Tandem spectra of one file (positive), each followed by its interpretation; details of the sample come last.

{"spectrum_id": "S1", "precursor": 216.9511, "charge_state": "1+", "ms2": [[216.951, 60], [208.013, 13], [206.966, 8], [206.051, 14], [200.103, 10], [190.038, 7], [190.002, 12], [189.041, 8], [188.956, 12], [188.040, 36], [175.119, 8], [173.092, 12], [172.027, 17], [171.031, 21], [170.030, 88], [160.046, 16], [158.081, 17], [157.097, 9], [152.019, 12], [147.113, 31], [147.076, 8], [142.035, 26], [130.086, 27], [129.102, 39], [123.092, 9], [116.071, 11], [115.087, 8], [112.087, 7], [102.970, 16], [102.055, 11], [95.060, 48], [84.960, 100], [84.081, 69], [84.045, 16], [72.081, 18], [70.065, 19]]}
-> Mass differences fit CO to 188.956. Formula: undetermined. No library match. RT 15 s.

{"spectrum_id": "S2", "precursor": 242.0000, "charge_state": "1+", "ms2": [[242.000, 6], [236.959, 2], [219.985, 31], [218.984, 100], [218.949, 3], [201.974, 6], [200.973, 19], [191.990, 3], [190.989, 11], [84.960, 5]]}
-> Reads as inorganic or metal-containing ion. RT 15 s.

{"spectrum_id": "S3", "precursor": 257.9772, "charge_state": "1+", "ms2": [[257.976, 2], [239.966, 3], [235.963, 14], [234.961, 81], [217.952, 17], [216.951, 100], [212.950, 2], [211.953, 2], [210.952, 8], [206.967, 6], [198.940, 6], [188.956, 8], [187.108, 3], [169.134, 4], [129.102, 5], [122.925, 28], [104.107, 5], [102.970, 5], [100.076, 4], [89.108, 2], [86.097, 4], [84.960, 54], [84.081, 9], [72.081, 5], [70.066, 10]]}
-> Reads as inorganic or metal-containing ion. RT 16 s.

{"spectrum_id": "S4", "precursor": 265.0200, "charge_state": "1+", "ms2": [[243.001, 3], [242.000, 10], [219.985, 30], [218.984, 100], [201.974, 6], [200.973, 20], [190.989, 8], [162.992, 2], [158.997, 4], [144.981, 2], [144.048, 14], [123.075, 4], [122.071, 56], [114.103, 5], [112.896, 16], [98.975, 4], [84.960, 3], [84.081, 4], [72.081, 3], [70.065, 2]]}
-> Reads as inorganic or metal-containing ion. This scan alone may not settle the call. RT 16 s.

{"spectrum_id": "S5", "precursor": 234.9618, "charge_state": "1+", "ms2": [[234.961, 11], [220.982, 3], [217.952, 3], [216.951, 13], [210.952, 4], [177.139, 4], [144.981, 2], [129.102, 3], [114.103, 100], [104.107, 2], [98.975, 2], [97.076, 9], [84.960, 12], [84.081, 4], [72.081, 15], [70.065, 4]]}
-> Reads as calcium adduct ion (CaC8H5NO3S+). RT 16 s.

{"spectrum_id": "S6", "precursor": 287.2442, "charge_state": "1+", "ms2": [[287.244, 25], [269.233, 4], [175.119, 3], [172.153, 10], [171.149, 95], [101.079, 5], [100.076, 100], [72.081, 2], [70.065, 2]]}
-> [M+H]+ of C14H30N4O2, probably N1,N12-Diacetylspermine, CC(=O)NCCCNCCCCNCCCNC(C)=O. Likely class: Carboximidic acids and derivatives. RT 16 s.
Possible structures for C14H30N4O2 [M+H]+ (probability): N1,N12-Diacetylspermine, CC(=O)NCCCNCCCCNCCCNC(C)=O, p=0.73 | not listed, p=0.27
Peaks: 287.244 C14H31N4O2+ precursor | 269.233 C14H29N4O+ (loss of H2O) | 171.149 C9H19N2O+ (*CCCCNCCCNC(C)=O) | 100.076 C5H10NO+ (*CCCNC(C)=O)

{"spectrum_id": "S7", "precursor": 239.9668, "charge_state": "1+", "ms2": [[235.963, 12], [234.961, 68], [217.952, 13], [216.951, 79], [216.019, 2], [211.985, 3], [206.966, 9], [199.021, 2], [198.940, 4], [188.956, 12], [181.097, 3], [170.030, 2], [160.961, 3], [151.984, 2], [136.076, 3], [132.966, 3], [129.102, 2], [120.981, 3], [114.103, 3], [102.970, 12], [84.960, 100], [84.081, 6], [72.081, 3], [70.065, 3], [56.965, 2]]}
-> Reads as inorganic or metal-containing ion. RT 17 s.

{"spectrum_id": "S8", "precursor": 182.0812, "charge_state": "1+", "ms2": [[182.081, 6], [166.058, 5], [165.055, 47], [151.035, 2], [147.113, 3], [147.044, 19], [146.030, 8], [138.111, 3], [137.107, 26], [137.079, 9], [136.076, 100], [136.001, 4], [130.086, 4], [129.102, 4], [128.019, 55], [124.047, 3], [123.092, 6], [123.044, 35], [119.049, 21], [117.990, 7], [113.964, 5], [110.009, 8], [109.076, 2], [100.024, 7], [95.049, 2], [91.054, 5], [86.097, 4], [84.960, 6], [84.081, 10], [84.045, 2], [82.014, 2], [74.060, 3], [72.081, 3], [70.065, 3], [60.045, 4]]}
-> [M+H]+ of C9H11NO3, probably Tyrosine, NC(Cc1ccc(O)cc1)C(=O)O. Likely class: Carboxylic acids and derivatives. RT 17 s.
Possible structures for C9H11NO3 [M+H]+ (probability): Tyrosine, NC(Cc1ccc(O)cc1)C(=O)O, p=0.85 | not listed, p=0.15
Peaks: 182.081 C9H12NO3+ precursor | 165.055 C9H9O3+ (loss of NH3) | 147.044 C9H7O2+ (loss of H2O + NH3) | 136.076 C8H10NO+ tyrosine immonium | 123.044 C7H7O2+ (loss of C2H5NO) | 119.049 C8H7O+ (loss of CH5NO2) | 91.054 C7H7+ benzyl/tropylium | 84.081 C5H10N+ (loss of C4H2O3) | 60.045 C2H6NO+ (loss of C7H6O2)

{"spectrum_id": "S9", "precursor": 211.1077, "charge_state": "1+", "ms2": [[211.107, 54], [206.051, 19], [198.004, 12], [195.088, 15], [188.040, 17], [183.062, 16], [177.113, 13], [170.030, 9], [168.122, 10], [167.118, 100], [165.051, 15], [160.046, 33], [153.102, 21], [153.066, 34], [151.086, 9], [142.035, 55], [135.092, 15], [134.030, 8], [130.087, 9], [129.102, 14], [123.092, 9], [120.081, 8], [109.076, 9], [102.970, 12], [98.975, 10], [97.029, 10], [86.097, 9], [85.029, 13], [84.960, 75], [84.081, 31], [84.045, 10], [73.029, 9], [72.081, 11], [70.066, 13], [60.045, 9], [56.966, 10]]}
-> Best ion formula, uncertain: C10H15N2O3+. RT 18 s.

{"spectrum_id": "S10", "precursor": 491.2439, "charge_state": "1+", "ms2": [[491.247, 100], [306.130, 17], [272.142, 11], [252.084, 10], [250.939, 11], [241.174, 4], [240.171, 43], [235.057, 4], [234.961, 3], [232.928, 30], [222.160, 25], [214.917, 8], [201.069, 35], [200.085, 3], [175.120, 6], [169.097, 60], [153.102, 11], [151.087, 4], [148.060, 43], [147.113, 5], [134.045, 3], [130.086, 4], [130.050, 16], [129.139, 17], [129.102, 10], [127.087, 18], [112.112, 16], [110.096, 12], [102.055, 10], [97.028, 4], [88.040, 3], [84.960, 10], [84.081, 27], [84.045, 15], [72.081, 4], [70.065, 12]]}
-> By mass alone: 151.087 C8H11N2O+, 147.113 C6H15N2O2+, 130.050 C5H8NO3+, 129.139 C7H17N2+, 127.087 C6H11N2O+, 112.112 C7H14N+, 110.096 C7H12N+, 102.055 C4H8NO2+, 84.081 C5H10N+, 84.045 C4H6NO+, 72.081 C4H10N+, 70.065 C4H8N+. Often a marker: 84.081 (lysine or pipecolate immonium), 84.045 (glutamate or glutamine fragment), 70.065 (proline immonium); isomers are possible. Formula: undetermined. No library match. RT 18 s.

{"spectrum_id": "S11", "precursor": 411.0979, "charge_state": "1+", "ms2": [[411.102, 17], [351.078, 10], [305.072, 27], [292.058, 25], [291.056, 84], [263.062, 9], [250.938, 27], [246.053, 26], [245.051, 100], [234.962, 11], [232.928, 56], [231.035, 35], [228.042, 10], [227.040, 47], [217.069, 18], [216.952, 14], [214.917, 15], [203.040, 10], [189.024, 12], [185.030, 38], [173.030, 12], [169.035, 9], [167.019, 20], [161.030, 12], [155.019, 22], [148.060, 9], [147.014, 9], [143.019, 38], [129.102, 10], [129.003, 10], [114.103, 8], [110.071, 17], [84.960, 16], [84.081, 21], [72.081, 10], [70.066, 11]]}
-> Mass differences fit C6H12O6 to 231.035. By mass alone: 84.081 C5H10N+, 72.081 C4H10N+, 70.066 C4H8N+. Often a marker: 84.081 (lysine or pipecolate immonium); isomers are possible. Formula: undetermined. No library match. RT 18 s.

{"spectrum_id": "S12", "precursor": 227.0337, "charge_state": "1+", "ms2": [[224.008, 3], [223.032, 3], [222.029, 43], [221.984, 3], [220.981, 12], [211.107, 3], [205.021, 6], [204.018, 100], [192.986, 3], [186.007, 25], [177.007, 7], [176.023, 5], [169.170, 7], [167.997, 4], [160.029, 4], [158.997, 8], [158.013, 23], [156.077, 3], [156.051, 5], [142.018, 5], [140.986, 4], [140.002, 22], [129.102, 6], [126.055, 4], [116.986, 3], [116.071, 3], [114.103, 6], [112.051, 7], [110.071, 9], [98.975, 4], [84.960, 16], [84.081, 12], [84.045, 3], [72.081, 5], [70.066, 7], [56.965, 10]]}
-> Reads as calcium adduct ion (CaC7H11N2O4+). RT 18 s.

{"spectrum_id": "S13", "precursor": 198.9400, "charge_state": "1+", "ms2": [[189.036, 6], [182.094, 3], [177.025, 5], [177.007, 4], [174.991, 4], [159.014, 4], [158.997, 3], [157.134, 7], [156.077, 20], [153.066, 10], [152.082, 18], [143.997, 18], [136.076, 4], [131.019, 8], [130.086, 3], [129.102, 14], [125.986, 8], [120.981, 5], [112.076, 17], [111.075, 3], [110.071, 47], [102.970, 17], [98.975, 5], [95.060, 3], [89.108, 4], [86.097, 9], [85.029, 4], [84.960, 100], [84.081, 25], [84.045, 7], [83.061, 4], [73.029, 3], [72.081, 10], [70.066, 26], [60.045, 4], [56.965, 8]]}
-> Formula: undetermined. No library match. RT 18 s.

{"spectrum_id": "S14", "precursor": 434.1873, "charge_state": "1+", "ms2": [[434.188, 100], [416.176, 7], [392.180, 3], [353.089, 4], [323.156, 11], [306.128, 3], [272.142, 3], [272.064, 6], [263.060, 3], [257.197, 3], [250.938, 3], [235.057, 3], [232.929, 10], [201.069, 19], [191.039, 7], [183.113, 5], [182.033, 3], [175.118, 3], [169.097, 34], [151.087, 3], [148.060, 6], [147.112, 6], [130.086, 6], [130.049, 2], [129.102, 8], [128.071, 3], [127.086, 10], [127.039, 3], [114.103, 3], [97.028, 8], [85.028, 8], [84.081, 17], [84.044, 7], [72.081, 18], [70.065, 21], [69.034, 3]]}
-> Best ion formula, uncertain: C17H32N5O4S2+. This scan alone may not settle the call. RT 19 s.
Peaks: 434.188 C17H32N5O4S2+ precursor | 392.180 C15H30N5O3S2+ (loss of C2H2O) | 323.156 C12H27N4O2S2+ (loss of C5H5NO2) | 306.128 C15H20N3O2S+ (loss of C2H12N2O2S) | 272.142 C12H22N3O2S+ (loss of C5H10N2O2S) | 272.064 C9H14N5OS2+ (loss of C8H18O3) | 257.197 C12H25N4O2+ (loss of C5H7NO2S2) | 191.039 C8H7N4S+ | 183.113 C9H15N2O2+ | 175.118 C6H15N4O2+ | 169.097 C8H13N2O2+ | 151.087 C8H11N2O+ | 148.060 C5H10NO4+ | 147.112 C6H15N2O2+ | 130.086 C6H12NO2+ | 130.049 C5H8NO3+ | 129.102 C6H13N2O+ | 128.071 C6H10NO2+ | 127.086 C6H11N2O+ | 127.039 C6H7O3+ | 114.103 C5H12N3+ | 97.028 C5H5O2+ | 85.028 C4H5O2+ | 84.081 C5H10N+ | 84.044 C4H6NO+ | 72.081 C4H10N+ | 70.065 C4H8N+ | 69.034 C4H5O+

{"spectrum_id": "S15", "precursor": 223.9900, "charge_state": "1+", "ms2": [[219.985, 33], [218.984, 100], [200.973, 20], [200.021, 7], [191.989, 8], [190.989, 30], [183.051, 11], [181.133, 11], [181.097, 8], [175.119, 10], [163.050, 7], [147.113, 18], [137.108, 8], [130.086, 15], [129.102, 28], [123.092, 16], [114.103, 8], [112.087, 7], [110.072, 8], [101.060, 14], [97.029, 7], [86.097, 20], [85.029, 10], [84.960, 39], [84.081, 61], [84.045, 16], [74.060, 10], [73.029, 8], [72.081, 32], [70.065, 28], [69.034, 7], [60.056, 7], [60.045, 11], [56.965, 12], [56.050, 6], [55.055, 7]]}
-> Reads as inorganic or metal-containing ion. This scan alone may not settle the call. RT 19 s.

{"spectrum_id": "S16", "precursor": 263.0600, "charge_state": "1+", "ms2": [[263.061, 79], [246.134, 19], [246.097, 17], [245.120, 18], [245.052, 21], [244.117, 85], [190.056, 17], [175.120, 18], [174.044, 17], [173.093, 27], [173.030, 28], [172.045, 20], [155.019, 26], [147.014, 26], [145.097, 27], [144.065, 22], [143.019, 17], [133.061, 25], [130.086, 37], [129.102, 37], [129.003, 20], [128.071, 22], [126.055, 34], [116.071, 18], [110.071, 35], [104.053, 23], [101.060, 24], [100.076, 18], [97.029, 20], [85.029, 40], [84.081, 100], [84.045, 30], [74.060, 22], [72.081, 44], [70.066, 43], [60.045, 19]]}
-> By mass alone: 85.029 C4H5O2+, 84.045 C4H6NO+, 70.066 C4H8N+, 60.045 C2H6NO+. Often a marker: 84.045 (glutamate or glutamine fragment), 70.066 (proline immonium); isomers are possible. Formula: undetermined. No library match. RT 20 s.

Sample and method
Organism: Rattus norvegicus
MS platform: Q Exactive
Study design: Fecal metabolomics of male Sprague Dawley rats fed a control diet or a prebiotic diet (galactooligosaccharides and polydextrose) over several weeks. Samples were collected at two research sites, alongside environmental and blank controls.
Sample: material: feces
Study: ONR RatStudy
